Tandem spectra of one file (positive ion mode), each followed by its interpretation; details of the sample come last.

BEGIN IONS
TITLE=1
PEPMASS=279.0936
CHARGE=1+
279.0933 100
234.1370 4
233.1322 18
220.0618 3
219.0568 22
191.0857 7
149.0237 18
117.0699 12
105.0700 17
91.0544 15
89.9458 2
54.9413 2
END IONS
Best ion formula, uncertain: C18H16OP+. It comes off at 6.7 min.

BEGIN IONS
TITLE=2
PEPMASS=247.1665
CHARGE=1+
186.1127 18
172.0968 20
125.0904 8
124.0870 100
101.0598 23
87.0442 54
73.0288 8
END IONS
Best ion formula, uncertain: C12H19N6+. The call may need more than this one scan. Much of the strong signal is not assigned to this ion. It comes off at 6.7 min.

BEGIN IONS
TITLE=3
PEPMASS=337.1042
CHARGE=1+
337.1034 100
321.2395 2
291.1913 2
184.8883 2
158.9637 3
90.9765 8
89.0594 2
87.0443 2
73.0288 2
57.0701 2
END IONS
The ion is C18H18NaO5+. Another ion of the same compound would help confirm this. It comes off at 6.7 min.

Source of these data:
Organism or sample type: Homo sapiens
Acquired on: Q Exactive
Study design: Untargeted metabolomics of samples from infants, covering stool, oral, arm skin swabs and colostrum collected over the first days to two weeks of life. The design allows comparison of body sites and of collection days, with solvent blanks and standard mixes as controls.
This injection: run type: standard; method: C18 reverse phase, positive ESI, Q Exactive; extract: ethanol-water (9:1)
Tags: SEED, untargeted metabolomics, fecal
Repository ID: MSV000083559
